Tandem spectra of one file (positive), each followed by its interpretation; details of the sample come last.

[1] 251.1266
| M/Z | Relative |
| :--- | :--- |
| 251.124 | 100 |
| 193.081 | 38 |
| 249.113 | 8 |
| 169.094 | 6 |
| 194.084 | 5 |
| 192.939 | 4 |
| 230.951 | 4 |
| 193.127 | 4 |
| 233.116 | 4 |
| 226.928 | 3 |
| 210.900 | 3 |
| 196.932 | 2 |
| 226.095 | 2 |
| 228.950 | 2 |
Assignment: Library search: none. Formula: undetermined. tR 3.6 min.

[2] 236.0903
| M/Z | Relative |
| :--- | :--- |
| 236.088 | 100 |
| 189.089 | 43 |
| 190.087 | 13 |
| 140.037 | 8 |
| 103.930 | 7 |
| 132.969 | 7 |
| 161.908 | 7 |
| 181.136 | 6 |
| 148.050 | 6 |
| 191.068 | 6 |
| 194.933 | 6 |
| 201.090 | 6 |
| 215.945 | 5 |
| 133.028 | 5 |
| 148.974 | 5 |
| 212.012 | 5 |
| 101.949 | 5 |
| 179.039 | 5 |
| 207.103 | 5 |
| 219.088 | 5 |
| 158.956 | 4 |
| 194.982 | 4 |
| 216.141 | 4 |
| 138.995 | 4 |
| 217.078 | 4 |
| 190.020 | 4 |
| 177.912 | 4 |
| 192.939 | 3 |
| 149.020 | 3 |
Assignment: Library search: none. Candidate ion formulas, none certain: C12H14NO4+ (score 0.21, explains 32%). Neutral losses: CH3NO to 191.068. tR 4.8 min.

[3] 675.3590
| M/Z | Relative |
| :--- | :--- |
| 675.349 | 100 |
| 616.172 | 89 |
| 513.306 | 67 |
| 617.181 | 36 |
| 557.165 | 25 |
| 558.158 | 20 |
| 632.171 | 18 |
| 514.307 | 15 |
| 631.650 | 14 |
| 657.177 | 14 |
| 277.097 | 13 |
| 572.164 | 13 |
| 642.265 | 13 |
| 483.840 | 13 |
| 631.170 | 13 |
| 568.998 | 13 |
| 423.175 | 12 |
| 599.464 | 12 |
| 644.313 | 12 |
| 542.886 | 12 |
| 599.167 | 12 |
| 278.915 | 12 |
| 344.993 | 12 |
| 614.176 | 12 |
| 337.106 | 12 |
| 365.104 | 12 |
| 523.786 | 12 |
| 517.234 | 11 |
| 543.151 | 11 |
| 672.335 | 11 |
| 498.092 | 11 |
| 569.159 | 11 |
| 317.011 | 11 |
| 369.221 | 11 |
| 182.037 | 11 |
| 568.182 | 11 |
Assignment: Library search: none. Formula: undetermined. Neutral losses: CH5N to 644.313, C6H10O5 to 513.306. tR 8.2 min.

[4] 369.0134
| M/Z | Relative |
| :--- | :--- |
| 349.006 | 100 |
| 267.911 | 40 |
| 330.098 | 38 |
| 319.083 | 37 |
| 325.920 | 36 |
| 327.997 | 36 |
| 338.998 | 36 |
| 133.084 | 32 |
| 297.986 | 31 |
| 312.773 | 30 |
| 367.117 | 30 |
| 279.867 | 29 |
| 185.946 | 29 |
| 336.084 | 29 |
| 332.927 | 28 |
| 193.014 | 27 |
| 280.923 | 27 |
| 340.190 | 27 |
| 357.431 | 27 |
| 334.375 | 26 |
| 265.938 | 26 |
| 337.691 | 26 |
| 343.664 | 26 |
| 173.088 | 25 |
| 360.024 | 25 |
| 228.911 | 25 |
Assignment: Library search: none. Formula: undetermined. Neutral losses: HF to 349.006, CH2O to 338.998. tR 6.3 min.

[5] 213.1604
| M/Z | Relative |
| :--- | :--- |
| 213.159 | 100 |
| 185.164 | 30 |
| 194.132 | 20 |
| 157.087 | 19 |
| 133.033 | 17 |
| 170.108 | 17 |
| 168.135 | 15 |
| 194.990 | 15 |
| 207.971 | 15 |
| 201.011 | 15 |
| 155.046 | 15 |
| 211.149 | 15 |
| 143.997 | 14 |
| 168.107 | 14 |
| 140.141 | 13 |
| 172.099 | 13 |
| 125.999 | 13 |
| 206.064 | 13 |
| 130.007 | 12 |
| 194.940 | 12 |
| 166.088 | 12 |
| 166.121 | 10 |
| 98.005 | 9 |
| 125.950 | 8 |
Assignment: Ion formula probably C11H21N2O2+. This scan alone may not settle the call. Some main peaks are unassigned, so the spectrum may be mixed. tR 4.0 min.

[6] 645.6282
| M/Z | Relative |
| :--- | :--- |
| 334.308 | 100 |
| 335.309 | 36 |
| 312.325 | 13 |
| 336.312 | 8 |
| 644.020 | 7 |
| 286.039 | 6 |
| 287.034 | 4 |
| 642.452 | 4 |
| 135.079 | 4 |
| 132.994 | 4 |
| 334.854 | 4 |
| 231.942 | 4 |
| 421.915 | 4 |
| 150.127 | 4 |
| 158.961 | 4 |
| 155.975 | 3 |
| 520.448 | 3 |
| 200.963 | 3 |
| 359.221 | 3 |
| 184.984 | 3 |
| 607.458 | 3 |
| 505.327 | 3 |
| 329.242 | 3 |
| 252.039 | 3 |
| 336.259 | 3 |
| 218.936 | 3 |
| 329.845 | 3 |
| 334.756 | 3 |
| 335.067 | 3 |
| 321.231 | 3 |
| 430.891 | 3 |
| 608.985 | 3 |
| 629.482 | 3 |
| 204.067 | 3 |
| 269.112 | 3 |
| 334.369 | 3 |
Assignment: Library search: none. Candidate ion formulas, none certain: C42H81N2O2+ (score 0.09, explains 57%). tR 13.3 min.

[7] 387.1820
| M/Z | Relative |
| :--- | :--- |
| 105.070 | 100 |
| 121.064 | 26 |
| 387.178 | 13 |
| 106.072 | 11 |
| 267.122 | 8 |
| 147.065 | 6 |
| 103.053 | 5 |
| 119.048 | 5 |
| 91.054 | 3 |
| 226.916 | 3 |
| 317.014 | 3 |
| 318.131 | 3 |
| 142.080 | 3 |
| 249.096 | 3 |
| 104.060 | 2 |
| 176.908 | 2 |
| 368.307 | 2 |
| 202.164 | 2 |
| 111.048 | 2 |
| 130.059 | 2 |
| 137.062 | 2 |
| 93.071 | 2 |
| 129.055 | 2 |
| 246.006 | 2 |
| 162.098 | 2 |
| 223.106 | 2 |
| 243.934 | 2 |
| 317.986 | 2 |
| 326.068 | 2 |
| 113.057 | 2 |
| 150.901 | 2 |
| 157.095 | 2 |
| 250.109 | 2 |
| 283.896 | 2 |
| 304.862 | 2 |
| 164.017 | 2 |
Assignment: Ion C22H27O6+, likely [M+H]+ of C22H26O6; structure open. (p = 0.88). tR 7.2 min.
Peaks: 103.053 = C8H7+; 105.070 = C8H9+; 119.048 = C8H7O+; 121.064 = C8H9O+; 147.065 = C6H11O4+; 267.122 = C14H19O5+; 387.178 = C22H27O6+ precursor
Ranked candidates for C22H26O6 [M+H]+: Cc1ccc(C2OC3COC(c4ccc(C)cc4)OC3C(C(O)CO)O2)cc1 (0.51); Cc1ccc(C2OCC(C3OC(c4ccc(C)cc4)OC3C(O)CO)O2)cc1 (0.05); Cc1ccc(C2OCC(C(O)C(O)C3COC(c4ccc(C)cc4)O3)O2)cc1 (0.04); other (0.40)

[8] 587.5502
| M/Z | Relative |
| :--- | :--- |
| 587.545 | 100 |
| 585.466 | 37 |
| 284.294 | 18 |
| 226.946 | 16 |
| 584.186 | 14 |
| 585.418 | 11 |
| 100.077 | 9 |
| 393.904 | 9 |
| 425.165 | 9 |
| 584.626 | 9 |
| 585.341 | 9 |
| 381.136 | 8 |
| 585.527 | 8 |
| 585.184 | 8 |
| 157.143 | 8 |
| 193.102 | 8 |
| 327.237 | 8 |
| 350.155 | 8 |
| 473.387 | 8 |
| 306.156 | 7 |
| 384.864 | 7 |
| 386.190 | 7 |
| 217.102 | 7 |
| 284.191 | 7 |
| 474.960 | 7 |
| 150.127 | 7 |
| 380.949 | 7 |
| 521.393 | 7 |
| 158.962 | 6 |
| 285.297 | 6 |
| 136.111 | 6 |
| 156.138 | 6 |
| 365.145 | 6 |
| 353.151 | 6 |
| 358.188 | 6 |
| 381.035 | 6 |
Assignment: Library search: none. Formula: undetermined. Low-mass fragments fit 157.143 C7H17N4+, 100.077 C5H10NO+. tR 14.0 min.

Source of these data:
Source: Streptococcus mitis
MS platform: maXis
Sample: material: biofilm extract
Study: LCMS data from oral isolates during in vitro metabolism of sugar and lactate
